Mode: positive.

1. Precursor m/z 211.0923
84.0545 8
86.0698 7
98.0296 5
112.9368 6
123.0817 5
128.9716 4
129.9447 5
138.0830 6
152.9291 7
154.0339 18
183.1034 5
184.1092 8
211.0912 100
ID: By mass alone: 86.0698 C3H8N3+, 84.0545 C3H6N3+. No confident formula. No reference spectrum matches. Elutes at 5.7 min.

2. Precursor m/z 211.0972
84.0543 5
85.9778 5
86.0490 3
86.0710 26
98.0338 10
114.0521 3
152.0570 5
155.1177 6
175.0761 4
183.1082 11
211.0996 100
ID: Losses from the precursor: 2 H2O to 175.0761. No confident formula. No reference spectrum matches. Elutes at 5.9 min.

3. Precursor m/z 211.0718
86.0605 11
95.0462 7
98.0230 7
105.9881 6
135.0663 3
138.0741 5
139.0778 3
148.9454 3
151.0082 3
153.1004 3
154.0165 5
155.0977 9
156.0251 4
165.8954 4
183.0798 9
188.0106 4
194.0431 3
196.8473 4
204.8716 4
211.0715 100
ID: By mass alone: 98.0230 C4H4NO2+, 86.0605 C4H8NO+. No confident formula. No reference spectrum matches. Elutes at 4.6 min.

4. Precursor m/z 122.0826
79.0424 21
95.0352 5
105.0561 100 C3H10N2P+ (loss of NH3)
ID: Ion formula probably C3H13N3P+. Confidence 0.66. Elutes at 7.5 min.

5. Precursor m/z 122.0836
103.0410 7
105.0179 13
105.0578 100 C3H10N2P+ (loss of NH3)
106.9989 13
122.0831 28 precursor
ID: Ion formula probably C3H13N3P+. Confidence 0.54. Elutes at 7.5 min.

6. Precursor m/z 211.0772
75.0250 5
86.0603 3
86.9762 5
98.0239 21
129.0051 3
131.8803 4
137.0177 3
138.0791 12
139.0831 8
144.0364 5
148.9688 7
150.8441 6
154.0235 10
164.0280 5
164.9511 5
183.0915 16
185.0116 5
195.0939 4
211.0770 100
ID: No confident formula. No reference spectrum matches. Elutes at 4.9 min.

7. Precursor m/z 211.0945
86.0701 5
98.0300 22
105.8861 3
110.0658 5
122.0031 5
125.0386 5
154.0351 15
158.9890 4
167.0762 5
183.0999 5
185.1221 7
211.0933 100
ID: Losses from the precursor: CO to 183.0999. By mass alone: 86.0701 C3H8N3+. No confident formula. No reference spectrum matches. Elutes at 5.8 min.

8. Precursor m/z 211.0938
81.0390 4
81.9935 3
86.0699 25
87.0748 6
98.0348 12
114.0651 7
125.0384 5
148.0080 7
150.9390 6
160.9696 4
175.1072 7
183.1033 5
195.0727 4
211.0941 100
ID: By mass alone: 114.0651 C4H8N3O+, 86.0699 C3H8N3+. No confident formula. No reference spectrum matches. Elutes at 5.8 min.

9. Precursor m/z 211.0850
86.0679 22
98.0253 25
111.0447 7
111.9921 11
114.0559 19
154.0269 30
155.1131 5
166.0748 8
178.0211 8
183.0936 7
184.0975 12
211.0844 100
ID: By mass alone: 114.0559 C5H8NO2+. No confident formula. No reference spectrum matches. Elutes at 5.4 min.

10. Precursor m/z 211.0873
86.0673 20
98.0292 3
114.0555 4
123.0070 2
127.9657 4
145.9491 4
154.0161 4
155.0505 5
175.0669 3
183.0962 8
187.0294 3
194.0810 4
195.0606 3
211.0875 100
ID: Losses from the precursor: 2 H2O to 175.0669. No confident formula. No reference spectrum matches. Elutes at 5.4 min.

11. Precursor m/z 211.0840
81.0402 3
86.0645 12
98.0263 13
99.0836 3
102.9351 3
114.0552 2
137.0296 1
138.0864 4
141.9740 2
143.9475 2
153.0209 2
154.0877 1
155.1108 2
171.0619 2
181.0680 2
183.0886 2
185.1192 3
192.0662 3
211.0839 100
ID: Losses from the precursor: CO to 183.0886. By mass alone: 114.0552 C5H8NO2+. No confident formula. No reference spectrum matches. Elutes at 5.3 min.

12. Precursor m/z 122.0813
94.0500 6
100.9953 10
103.0396 11
105.0552 100 C4H9O3+ (loss of NH3)
106.0603 7
106.9977 8
110.0038 10
122.0840 20
ID: Ion formula probably C4H12NO3+. This spectrum alone may not be enough to confirm it. Confidence 0.81. Elutes at 7.3 min.

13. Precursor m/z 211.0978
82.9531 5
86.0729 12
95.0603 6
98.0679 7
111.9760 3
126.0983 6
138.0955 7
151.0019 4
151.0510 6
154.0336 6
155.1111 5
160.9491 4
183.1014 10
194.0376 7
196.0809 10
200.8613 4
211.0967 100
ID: Losses from the precursor: CO to 183.1014. By mass alone: 95.0603 C5H7N2+. No confident formula. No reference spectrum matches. Elutes at 5.9 min.

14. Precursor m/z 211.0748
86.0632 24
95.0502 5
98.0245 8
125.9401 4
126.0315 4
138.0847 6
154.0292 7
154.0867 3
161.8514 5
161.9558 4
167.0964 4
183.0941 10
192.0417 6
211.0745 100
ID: No confident formula. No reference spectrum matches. Elutes at 4.8 min.

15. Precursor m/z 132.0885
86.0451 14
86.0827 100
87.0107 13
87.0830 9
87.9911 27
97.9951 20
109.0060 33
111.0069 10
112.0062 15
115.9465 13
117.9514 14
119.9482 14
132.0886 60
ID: Losses from the precursor: CH2O2 to 86.0827. No confident formula. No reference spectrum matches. Elutes at 7.5 min.

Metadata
Study organism: Homo sapiens
MS platform: maXis
Study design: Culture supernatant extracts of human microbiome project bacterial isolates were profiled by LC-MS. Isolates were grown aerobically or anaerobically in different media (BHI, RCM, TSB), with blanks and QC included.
Run details: setting: aerobic; extract: SPE, 100% methanol elution; medium: tryptic soy broth; material: culture supernatant; method: C18 reverse phase, positive ESI, maXis Impact HD; strain: Rothia aeria F0474
Project: HMP cultures full set
